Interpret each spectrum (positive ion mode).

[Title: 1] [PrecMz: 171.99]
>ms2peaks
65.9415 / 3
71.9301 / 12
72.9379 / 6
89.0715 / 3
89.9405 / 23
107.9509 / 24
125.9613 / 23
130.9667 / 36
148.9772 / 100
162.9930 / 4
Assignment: Reads as inorganic or metal-containing ion. tR 3.2 min.

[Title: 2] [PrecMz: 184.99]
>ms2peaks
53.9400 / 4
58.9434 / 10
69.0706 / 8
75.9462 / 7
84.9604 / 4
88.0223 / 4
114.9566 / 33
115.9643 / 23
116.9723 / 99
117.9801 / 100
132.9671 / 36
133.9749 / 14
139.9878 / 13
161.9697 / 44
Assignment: Reads as inorganic or metal-containing ion. tR 3.2 min.

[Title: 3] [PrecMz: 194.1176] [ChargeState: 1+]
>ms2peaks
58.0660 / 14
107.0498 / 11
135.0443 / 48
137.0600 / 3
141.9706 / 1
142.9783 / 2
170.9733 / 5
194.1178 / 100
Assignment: No confident match or formula. tR 3.3 min.

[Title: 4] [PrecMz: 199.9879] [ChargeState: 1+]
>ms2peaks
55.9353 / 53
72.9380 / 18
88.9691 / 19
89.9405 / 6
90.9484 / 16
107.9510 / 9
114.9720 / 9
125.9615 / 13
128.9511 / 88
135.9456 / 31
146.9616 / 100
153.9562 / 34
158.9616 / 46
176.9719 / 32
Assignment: Reads as inorganic or metal-containing ion. tR 3.3 min.

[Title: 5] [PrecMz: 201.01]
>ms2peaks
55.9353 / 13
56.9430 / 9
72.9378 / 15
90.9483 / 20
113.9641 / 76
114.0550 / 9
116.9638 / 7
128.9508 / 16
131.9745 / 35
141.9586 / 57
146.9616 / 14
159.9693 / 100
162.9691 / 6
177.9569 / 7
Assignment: Reads as inorganic or metal-containing ion. tR 3.4 min.

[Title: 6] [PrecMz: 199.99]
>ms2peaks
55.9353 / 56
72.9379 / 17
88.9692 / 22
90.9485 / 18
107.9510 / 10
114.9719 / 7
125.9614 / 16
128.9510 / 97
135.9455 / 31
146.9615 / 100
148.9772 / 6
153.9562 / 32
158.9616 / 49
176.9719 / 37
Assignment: Reads as inorganic or metal-containing ion. tR 3.4 min.

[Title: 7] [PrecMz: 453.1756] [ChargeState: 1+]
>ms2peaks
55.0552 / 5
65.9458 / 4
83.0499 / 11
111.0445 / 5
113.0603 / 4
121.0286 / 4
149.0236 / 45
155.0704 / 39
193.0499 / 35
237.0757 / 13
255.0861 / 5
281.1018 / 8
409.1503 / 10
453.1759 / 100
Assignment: Unknown. tR 3.4 min.

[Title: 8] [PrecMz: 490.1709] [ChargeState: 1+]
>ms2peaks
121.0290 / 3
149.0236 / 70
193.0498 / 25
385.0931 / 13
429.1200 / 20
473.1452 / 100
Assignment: No annotation. tR 3.5 min.

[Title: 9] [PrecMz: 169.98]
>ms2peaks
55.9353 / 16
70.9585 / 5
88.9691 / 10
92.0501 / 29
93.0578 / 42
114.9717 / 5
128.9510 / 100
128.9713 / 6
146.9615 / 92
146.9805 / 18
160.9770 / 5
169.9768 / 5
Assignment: Reads as inorganic or metal-containing ion. tR 3.5 min.

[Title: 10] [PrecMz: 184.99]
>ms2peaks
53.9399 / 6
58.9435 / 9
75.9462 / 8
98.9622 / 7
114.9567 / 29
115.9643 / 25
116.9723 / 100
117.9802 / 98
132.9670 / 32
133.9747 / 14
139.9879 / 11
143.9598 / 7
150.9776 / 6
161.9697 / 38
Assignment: Reads as inorganic or metal-containing ion. tR 3.6 min.

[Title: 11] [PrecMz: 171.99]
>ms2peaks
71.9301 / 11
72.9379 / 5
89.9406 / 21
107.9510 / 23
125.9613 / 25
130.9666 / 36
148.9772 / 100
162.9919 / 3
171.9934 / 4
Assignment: Reads as inorganic or metal-containing ion. tR 3.6 min.

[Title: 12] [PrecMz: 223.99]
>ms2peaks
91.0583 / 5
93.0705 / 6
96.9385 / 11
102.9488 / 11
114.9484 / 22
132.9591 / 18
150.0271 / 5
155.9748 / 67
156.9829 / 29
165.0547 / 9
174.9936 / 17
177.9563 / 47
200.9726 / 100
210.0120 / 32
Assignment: Reads as inorganic or metal-containing ion. tR 3.6 min.

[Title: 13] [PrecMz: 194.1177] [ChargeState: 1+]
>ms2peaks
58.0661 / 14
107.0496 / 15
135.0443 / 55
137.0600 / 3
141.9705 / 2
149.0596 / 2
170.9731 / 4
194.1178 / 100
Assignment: Unknown. tR 3.6 min.

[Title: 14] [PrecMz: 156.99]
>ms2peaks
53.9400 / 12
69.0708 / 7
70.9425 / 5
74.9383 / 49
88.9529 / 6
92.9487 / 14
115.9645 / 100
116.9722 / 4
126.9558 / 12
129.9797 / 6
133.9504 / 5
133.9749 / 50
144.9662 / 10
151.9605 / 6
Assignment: Reads as inorganic or metal-containing ion. tR 3.7 min.

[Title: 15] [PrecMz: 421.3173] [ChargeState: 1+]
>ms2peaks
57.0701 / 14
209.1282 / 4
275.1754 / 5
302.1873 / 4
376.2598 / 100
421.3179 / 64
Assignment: Unknown. tR 3.8 min.

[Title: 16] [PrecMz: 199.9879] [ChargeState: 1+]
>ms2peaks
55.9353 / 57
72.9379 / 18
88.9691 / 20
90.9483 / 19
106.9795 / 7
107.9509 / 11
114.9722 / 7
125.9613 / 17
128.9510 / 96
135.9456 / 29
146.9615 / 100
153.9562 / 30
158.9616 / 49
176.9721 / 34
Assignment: Reads as inorganic or metal-containing ion. tR 3.8 min.

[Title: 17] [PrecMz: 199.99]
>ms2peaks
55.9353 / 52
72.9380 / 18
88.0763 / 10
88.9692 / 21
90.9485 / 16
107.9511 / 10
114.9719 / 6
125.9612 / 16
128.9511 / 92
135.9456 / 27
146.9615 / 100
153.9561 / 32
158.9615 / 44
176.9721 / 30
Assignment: Reads as inorganic or metal-containing ion. tR 3.9 min.

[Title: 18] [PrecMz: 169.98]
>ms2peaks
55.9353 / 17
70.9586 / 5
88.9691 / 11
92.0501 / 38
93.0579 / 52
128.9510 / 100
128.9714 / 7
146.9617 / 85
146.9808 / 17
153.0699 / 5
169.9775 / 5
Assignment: Reads as inorganic or metal-containing ion. tR 4.0 min.

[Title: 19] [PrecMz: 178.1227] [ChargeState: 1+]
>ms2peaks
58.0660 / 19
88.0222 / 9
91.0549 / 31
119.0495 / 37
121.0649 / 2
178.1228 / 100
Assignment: Unassigned. tR 4.0 min.

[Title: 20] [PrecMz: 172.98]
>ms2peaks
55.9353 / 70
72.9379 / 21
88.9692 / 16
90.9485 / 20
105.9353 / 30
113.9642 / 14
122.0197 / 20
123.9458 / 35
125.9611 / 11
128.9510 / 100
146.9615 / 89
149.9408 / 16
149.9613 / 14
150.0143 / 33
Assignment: Reads as inorganic or metal-containing ion. tR 4.1 min.

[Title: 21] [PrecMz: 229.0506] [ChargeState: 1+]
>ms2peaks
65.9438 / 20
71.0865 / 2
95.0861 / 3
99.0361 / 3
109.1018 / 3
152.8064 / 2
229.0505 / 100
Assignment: Unknown. tR 4.1 min.

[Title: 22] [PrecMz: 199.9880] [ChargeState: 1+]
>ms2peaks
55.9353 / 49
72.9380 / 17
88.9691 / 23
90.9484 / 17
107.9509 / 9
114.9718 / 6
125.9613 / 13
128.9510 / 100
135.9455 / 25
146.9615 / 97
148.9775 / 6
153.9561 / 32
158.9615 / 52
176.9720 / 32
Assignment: Reads as inorganic or metal-containing ion. tR 4.1 min.

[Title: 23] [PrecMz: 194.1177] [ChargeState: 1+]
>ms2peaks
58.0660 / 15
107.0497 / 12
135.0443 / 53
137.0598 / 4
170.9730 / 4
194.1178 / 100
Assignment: No annotation. tR 4.2 min.

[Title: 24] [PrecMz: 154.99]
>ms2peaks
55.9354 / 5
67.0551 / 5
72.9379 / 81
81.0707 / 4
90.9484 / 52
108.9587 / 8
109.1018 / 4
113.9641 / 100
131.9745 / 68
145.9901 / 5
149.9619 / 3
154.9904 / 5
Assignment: Reads as inorganic or metal-containing ion. tR 4.2 min.

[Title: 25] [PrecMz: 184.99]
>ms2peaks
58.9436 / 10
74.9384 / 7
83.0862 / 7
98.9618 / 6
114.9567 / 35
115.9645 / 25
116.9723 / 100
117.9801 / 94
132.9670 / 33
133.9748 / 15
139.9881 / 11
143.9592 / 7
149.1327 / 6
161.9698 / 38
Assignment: Reads as inorganic or metal-containing ion. tR 4.2 min.

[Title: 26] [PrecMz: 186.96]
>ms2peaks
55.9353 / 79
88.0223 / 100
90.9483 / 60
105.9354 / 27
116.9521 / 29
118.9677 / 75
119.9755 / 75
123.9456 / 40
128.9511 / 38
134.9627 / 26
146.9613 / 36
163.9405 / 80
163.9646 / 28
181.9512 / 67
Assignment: Reads as inorganic or metal-containing ion. tR 4.3 min.

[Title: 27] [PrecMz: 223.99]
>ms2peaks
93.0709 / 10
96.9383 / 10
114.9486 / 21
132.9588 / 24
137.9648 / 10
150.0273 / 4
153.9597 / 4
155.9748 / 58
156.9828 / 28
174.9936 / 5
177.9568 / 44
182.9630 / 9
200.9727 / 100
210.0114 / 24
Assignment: Reads as inorganic or metal-containing ion. tR 4.3 min.

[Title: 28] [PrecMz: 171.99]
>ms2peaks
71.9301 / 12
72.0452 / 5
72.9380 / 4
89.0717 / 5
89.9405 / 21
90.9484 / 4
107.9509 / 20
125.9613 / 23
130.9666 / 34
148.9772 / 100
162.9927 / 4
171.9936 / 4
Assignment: Reads as inorganic or metal-containing ion. tR 4.4 min.

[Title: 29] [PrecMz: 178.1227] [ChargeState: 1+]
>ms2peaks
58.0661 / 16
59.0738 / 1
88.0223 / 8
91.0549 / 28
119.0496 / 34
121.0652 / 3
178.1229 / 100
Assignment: No annotation. tR 4.6 min.

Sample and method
Acquired on: Q Exactive Plus
Preparation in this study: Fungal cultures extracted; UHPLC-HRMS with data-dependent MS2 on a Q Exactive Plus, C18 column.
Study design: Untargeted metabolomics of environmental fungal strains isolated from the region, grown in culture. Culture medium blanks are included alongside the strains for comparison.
Run type: medium control
Method: UHPLC-HRMS ddMS2 C18 Q Exactive Plus
Project: environmental fungi dataset 01
Keywords: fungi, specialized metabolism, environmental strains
